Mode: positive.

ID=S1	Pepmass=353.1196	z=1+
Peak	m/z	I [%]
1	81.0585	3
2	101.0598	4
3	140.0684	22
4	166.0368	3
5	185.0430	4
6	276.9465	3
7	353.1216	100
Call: Tentative composition C15H22NaO8+. A better scan would help confirm this. Retention 0.8 min.

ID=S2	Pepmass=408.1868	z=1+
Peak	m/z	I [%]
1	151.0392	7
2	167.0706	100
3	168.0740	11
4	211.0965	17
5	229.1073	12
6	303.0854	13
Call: [M+NH4]+ of C17H26O10; a weak lead is COc1cc(CC(O)CO)cc(OC)c1OC1OC(CO)C(O)C(O)C1O or something close to it. Retention 0.8 min.
Ranked candidates for C17H26O10 [M+NH4]+: COc1cc(CC(O)CO)cc(OC)c1OC1OC(CO)C(O)C(O)C1O 52%; Todatriol glucoside, COc1cc(CC(O)COC2OC(CO)C(O)C(O)C2O)cc(O)c1OC 10%; COc1cc(CC(O)COC2OC(CO)C(O)C(O)C2O)cc(OC)c1O 6%; none of these 32%
Peak assignments: 229.1073 C11H17O5+; 211.0965 C11H15O4+; 167.0706 C9H11O3+; 151.0392 C8H7O3+

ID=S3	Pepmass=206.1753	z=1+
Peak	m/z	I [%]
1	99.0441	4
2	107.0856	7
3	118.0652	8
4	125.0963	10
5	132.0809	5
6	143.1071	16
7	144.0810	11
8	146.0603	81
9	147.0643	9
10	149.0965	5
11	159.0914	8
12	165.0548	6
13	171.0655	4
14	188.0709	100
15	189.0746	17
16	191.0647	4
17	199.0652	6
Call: Tentative composition C10H24NO3+. A better scan would help confirm this. Much of the strong signal is not assigned to this ion. Retention 0.8 min.

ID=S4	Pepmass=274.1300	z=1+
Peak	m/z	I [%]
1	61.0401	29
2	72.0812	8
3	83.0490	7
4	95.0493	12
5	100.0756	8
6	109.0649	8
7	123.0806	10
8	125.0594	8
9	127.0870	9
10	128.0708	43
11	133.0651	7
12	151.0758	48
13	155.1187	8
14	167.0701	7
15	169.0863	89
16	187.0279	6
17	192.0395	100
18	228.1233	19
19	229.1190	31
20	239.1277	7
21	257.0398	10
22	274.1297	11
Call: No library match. Formula: undetermined. Small ions: 155.1187 C8H15N2O+, 128.0708 C6H10NO2+, 127.0870 C6H11N2O+, 109.0649 C7H9O+, 95.0493 C6H7O+, 72.0812 C4H10N+. Retention 0.9 min.

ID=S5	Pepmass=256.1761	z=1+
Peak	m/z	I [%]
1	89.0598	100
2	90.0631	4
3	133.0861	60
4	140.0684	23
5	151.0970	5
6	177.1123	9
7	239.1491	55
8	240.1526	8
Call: Likely pentaethylene glycol, OCCOCCOCCOCCOCCO (C10H22O6, [M+NH4]+). Likely class: Organooxygen compounds. Retention 0.9 min.
Ranked candidates for C10H22O6 [M+NH4]+: pentaethylene glycol, OCCOCCOCCOCCOCCO 90%; none of these 10%
Peak assignments: 239.1491 C10H23O6+; 177.1123 C8H17O4+; 151.0970 C6H15O4+; 133.0861 C6H13O3+; 89.0598 C4H9O2+

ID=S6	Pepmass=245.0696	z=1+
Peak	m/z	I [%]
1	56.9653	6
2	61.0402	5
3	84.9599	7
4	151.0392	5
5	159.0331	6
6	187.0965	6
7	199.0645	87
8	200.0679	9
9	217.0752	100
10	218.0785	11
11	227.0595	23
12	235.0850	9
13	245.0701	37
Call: Likely metal adduct ion. Retention 0.9 min.

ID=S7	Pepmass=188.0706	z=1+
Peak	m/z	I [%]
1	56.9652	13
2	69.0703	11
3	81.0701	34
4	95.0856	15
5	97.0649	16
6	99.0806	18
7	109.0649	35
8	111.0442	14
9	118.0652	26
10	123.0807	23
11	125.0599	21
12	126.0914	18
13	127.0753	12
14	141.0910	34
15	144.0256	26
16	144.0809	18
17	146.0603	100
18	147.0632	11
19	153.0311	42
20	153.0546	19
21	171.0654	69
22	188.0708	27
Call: Tentative composition C11H10NO2+. Retention 0.9 min.

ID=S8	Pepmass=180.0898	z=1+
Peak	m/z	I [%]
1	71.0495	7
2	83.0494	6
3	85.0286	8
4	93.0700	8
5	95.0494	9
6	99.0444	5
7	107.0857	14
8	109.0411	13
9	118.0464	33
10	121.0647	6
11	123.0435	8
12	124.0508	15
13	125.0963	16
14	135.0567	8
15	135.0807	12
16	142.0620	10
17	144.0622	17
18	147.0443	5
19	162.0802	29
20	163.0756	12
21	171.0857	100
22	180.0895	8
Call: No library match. Formula: undetermined. Precursor loses H2O to 162.0802. Small ions: 135.0807 C9H11O+, 107.0857 C8H11+, 71.0495 C4H7O+. Retention 0.9 min.

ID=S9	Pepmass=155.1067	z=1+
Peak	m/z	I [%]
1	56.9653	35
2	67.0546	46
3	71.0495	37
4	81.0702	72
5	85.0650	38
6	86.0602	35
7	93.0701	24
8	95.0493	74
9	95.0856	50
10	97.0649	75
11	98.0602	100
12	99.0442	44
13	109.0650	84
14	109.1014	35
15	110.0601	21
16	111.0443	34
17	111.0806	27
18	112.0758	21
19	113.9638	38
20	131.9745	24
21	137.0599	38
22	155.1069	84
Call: C9H15O2+; most likely C9H14O2 as [M+H]+. No structure assigned. Retention 0.9 min.
Peak assignments: 155.1069 C9H15O2+ precursor; 111.0806 C7H11O+; 111.0443 C6H7O2+; 109.1014 C8H13+; 109.0650 C7H9O+; 99.0442 C5H7O2+; 97.0649 C6H9O+; 95.0856 C7H11+; 95.0493 C6H7O+; 93.0701 C7H9+; 85.0650 C5H9O+; 81.0702 C6H9+; 71.0495 C4H7O+; 67.0546 C5H7+

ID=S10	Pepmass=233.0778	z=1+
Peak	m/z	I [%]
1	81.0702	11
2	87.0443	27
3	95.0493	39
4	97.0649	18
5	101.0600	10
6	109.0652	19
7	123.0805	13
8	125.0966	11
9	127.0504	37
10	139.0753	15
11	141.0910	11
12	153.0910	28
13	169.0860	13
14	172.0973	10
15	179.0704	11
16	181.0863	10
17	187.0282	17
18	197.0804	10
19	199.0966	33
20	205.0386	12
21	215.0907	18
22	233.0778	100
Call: Tentative composition C11H14NaO4+. A better scan would help confirm this. Retention 0.9 min.
Peak assignments: 233.0778 C11H14NaO4+ precursor; 197.0804 C10H13O4+; 181.0863 C10H13O3+; 179.0704 C10H11O3+; 169.0860 C9H13O3+; 153.0910 C9H13O2+; 141.0910 C8H13O2+; 139.0753 C8H11O2+; 109.0652 C7H9O+; 101.0600 C5H9O2+; 97.0649 C6H9O+; 95.0493 C6H7O+; 87.0443 C4H7O2+; 81.0702 C6H9+

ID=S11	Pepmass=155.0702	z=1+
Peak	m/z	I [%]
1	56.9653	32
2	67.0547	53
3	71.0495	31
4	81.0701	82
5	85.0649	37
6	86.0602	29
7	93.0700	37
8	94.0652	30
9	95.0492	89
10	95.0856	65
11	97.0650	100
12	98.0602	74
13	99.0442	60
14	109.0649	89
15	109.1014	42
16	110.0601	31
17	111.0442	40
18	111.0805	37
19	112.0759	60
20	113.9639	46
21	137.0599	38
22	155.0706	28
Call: C8H11O3+; most likely C8H10O3 as [M+H]+. No structure assigned. Retention 0.9 min.
Peak assignments: 155.0706 C8H11O3+ precursor; 137.0599 C8H9O2+; 111.0805 C7H11O+; 111.0442 C6H7O2+; 109.0649 C7H9O+; 99.0442 C5H7O2+; 97.0650 C6H9O+; 95.0492 C6H7O+; 93.0700 C7H9+; 85.0649 C5H9O+; 81.0701 C6H9+; 71.0495 C4H7O+; 67.0547 C5H7+

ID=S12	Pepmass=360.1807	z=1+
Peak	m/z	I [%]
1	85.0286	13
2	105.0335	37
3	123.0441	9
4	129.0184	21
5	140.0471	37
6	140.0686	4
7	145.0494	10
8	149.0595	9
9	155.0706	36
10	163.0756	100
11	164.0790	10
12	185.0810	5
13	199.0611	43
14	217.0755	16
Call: Tentative composition C20H26NO5+. Retention 0.9 min.
Ranked candidates for C20H22O5 [M+NH4]+: Di(propylene glycol) dibenzoate, CC(COCC(C)OC(=O)c1ccccc1)OC(=O)c1ccccc1 31%; 2-(2-benzoyloxypropoxy)propyl benzoate, CC(COC(=O)c1ccccc1)OCC(C)OC(=O)c1ccccc1 10%; 3-(3-benzoyloxypropoxy)propyl benzoate, O=C(OCCCOCCCOC(=O)c1ccccc1)c1ccccc1 9%; 2-(1-benzoyloxypropan-2-yloxy)propyl benzoate, CC(COC(=O)c1ccccc1)OC(C)COC(=O)c1ccccc1 4%; none of these 46%
Peak assignments: 199.0611 C9H11O5+; 185.0810 C9H13O4+; 163.0756 C10H11O2+; 155.0706 C8H11O3+; 149.0595 C9H9O2+; 145.0494 C6H9O4+; 140.0471 C7H8O3+•; 129.0184 C5H5O4+; 123.0441 C7H7O2+; 105.0335 C7H5O+; 85.0286 C4H5O2+

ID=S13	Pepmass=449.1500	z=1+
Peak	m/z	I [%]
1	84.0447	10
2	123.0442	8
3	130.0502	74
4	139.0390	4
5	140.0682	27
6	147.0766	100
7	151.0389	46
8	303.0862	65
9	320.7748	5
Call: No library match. Formula: undetermined. Small ions: 147.0766 C5H11N2O3+, 130.0502 C5H8NO3+, 123.0442 C7H7O2+, 84.0447 C4H6NO+. Retention 0.9 min.

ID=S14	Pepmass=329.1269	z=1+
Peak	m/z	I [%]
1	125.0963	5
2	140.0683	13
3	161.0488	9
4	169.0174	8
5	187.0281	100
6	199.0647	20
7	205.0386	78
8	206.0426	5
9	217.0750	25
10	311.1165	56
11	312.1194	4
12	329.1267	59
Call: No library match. Ranked ion formulas (unconfirmed): C12H27O6P2+ (77% of fragment height). Precursor loses H2O to 311.1165. Retention 0.9 min.

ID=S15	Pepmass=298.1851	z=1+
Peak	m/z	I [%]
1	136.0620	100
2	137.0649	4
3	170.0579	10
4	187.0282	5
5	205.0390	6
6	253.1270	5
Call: Tentative composition C12H28NO7+. A better scan would help confirm this. Much of the strong signal is not assigned to this ion. Retention 0.9 min.

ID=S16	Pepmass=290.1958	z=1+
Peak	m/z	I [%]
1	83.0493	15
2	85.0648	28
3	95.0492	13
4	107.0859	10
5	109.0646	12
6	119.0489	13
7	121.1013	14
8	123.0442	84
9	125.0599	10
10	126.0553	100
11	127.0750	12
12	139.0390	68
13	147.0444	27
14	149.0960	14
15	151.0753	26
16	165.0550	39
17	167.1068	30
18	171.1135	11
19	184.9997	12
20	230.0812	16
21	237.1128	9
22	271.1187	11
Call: Tentative composition C14H28NO5+. A better scan would help confirm this. Retention 1.0 min.
Peak assignments: 151.0753 C9H11O2+; 149.0960 C10H13O+; 147.0444 C9H7O2+; 139.0390 C7H7O3+; 127.0750 C7H11O2+; 125.0599 C7H9O2+; 123.0442 C7H7O2+; 119.0489 C8H7O+; 109.0646 C7H9O+; 107.0859 C8H11+; 95.0492 C6H7O+; 85.0648 C5H9O+; 83.0493 C5H7O+

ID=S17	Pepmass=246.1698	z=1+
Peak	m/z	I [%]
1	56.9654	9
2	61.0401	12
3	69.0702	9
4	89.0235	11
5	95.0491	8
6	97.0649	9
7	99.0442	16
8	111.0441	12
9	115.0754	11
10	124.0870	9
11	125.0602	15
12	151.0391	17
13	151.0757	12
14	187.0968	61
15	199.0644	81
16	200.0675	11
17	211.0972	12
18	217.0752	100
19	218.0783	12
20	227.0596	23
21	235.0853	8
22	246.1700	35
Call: C12H24NO4+; most likely C12H24NO4 as [M]+. No structure assigned. Much of the strong signal is not assigned to this ion. Retention 1.0 min.

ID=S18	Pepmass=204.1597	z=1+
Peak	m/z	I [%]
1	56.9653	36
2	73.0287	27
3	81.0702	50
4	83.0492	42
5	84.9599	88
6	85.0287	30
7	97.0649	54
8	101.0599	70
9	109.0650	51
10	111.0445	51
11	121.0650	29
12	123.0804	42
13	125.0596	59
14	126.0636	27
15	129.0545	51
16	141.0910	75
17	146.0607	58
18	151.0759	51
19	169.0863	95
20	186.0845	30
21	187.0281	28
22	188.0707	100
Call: C10H22NO3+; most likely C10H18O3 as [M+NH4]+. No structure assigned. Much of the strong signal is not assigned to this ion. Retention 1.0 min.

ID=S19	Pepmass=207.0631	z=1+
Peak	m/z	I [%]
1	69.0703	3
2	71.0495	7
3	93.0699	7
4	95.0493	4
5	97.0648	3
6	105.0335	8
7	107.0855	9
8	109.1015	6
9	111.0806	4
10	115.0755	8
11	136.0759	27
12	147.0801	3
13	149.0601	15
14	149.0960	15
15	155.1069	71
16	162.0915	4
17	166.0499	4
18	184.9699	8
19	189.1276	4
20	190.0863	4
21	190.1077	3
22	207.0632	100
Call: Tentative composition C9H12NaO4+. Retention 1.0 min.

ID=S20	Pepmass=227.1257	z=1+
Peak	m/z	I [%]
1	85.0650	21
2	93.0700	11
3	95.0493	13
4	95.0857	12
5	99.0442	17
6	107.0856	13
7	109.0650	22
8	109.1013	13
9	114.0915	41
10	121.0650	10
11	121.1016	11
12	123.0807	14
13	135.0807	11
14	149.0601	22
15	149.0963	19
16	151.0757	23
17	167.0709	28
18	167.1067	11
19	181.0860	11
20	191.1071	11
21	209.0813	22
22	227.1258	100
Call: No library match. Formula: undetermined. Small ions: 85.0650 C5H9O+. Retention 1.0 min.

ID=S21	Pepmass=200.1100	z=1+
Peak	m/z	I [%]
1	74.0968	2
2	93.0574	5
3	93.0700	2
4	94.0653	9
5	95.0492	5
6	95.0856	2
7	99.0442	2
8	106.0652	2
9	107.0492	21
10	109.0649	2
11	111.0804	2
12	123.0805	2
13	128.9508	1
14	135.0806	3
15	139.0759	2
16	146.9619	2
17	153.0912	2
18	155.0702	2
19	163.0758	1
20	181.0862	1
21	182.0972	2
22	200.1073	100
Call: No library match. Ranked ion formulas (unconfirmed): C10H18NOS+ (69% of fragment height). Assuming C10H18NOS+: peaks explained: 135.0806 C9H11O+, 111.0804 C7H11O+, 109.0649 C7H9O+, 107.0492 C7H7O+, 106.0652 C7H8N+, 95.0856 C7H11+, 95.0492 C6H7O+, 94.0653 C6H8N+, 93.0700 C7H9+, 74.0968 C4H12N+. Retention 1.0 min.

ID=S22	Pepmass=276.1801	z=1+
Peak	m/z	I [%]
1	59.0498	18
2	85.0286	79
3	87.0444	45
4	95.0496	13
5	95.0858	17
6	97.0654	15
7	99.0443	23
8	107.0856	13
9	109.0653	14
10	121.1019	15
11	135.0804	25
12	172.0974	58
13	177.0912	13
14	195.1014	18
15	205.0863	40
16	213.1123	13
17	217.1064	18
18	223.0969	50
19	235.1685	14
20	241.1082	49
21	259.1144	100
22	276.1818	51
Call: C13H26NO5+; most likely C13H25NO5 as [M+H]+. No structure assigned. A better scan would help confirm this. Retention 1.0 min.
Peak assignments: 276.1818 C13H26NO5+ precursor; 217.1064 C10H17O5+; 213.1123 C11H17O4+; 195.1014 C11H15O3+; 177.0912 C11H13O2+; 172.0974 C8H14NO3+; 135.0804 C9H11O+; 109.0653 C7H9O+; 107.0856 C8H11+; 99.0443 C5H7O2+; 97.0654 C6H9O+; 95.0858 C7H11+; 95.0496 C6H7O+; 87.0444 C4H7O2+; 85.0286 C4H5O2+; 59.0498 C3H7O+

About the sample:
Source: Homo sapiens
Mass spectrometer: Q Exactive
Study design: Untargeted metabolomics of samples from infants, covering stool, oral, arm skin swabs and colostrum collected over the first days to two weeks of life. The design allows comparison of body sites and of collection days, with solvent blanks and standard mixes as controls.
Time: day 4
Method: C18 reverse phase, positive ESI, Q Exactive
Extract: ethanol-water (9:1)
Material: oral cavity swab
Tags: SEED, untargeted metabolomics, fecal
